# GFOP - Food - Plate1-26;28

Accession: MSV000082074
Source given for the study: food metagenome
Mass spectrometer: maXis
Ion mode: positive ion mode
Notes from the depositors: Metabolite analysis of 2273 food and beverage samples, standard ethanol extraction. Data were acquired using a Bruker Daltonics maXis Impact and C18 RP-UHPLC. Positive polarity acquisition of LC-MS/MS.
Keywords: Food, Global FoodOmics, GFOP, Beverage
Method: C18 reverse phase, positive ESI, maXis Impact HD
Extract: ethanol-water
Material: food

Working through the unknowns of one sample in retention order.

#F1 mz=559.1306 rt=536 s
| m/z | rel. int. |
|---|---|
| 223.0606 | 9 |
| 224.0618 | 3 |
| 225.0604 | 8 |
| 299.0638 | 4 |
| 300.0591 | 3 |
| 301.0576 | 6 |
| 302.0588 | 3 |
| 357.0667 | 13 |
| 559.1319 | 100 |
Likely siloxane background ion. This scan alone may not settle the call.

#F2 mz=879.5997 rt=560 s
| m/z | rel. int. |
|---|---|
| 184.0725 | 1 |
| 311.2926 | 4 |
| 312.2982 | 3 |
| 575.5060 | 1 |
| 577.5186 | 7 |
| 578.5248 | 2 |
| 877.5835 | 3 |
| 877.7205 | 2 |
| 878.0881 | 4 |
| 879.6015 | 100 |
Ion formula probably C44H88NaO15+. Another ion of the same compound would help confirm this.

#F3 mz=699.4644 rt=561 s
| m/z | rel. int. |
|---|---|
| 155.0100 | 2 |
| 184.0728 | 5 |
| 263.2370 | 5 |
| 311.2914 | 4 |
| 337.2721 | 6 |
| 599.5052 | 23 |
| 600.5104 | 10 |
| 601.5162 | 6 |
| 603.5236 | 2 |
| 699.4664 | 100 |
No annotation.

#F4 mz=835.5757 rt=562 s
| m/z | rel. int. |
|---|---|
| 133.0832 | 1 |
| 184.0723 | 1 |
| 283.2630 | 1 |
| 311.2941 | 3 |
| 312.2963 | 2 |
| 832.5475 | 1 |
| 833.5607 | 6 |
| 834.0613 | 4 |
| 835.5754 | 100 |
Ion formula probably C42H84NaO14+. Another ion of the same compound would help confirm this.

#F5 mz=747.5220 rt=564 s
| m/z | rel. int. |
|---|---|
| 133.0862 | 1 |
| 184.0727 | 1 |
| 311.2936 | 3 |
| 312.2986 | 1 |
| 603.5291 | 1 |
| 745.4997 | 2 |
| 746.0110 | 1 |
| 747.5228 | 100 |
Ion formula probably C38H76NaO12+. This scan alone may not settle the call.
Candidates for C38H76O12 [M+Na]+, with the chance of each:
- 26% CCCCCCCCCCCCCCCCCC(=O)OCCOCCOCCOCCOCCOCCOCCOCCOCCOCCO
- 74% none of these

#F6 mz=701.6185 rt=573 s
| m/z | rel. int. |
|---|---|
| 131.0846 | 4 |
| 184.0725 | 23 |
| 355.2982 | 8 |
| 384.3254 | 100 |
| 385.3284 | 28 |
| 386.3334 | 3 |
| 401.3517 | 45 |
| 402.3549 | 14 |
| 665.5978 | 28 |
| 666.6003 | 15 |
Ion formula probably C44H81N2O4+. Likely class: Fatty Acyls.
Candidates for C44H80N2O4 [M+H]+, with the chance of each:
- 28% CCCCCCC(O)CCCCCCCCCCC(=O)NCc1cccc(CNC(=O)CCCCCCCCCCC(O)CCCCCC)c1
- 17% CCCCCCC(O)CCCCCCCCCCC(=O)NCc1ccc(CNC(=O)CCCCCCCCCCC(O)CCCCCC)cc1
- 3% CCCCCCCC(O)CCCCCCCCCC(=O)NCc1cccc(CNC(=O)CCCCCCCCCC(O)CCCCCCC)c1
- 52% none of these

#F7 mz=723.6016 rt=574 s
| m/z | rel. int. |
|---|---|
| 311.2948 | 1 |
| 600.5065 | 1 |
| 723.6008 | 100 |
Ion formula probably C46H79N2O4+. This scan alone may not settle the call.

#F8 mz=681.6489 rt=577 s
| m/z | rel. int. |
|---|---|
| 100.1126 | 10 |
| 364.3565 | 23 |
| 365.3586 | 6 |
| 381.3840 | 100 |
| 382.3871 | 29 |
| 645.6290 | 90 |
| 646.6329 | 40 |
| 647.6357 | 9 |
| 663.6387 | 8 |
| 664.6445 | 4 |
[M+H]+ of C42H84N2O4; a weak lead is CCCCCCC(O)CCCCCCCCCCC(=O)NCCCCCCNC(=O)CCCCCCCCCCC(O)CCCCCC or something close to it.
Candidates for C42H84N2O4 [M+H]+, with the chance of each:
- 51% CCCCCCC(O)CCCCCCCCCCC(=O)NCCCCCCNC(=O)CCCCCCCCCCC(O)CCCCCC
- 4% CCCCCCCCC(O)CCCCCCCCC(=O)NCCCCCCNC(=O)CCCCCCCCC(O)CCCCCCCC
- 45% none of these

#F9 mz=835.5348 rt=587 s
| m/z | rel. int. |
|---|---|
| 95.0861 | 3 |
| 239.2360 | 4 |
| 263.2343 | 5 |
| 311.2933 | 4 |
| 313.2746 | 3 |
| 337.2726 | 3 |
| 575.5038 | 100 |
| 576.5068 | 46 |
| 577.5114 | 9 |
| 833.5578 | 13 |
A weak lead: PI 34:2, C43H79O13P, [M+H]+.

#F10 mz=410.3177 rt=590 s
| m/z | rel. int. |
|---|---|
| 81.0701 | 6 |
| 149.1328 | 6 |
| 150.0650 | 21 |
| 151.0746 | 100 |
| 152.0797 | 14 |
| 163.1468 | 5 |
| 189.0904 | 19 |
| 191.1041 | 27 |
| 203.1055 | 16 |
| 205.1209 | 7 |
Tentative formulas, best first: C24H45NO2P+ 0.08. Low-mass fragments fit 149.1328 C11H17+, 81.0701 C6H9+.

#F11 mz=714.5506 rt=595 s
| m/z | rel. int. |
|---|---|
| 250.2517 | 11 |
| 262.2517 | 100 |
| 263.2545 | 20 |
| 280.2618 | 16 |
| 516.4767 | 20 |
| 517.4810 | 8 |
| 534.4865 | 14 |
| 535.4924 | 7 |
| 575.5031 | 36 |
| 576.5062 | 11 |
A weak lead: HexCer 34:2;O3, C40H75NO9, [M+H]+.

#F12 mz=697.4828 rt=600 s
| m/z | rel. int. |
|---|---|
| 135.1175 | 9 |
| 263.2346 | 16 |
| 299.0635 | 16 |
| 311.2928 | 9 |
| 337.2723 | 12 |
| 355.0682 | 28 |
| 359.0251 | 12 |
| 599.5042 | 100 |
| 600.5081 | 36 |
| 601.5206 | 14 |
Likely formula C39H69O8P ([M+H]+, ion C39H70O8P+).

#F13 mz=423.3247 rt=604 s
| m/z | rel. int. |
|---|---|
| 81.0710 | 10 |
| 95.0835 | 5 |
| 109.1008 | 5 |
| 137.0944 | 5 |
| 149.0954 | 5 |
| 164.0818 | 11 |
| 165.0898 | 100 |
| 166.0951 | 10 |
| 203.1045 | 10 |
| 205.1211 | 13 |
Ion formula probably C29H43O2+. Likely class: Prenol lipids. This scan alone may not settle the call.
Candidates, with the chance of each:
- 26% Vatiquinone, CC(C)=CCCC(C)=CCCC(C)=CCCC(C)(O)CCC1=C(C)C(=O)C(C)=C(C)C1=O as [M+H-H2O]+
- 8% CC(C)=CCCC(C)=CC=CC(C)=CCCC1(C)CCc2c(C)c(O)c(C)c(C)c2O1 as [M+H]+
- 66% none of these

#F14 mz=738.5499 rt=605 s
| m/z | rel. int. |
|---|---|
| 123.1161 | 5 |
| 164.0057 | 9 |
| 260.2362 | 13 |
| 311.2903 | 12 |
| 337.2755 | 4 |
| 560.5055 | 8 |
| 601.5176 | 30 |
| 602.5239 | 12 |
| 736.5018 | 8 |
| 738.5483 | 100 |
Probably HexCer 34:1;O3, C40H77NO9, as [M+Na]+. Another ion of the same compound would help confirm this.

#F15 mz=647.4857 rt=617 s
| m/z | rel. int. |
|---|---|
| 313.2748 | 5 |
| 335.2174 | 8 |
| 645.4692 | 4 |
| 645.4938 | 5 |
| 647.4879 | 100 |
Ion formula probably C37H68NaO7+.
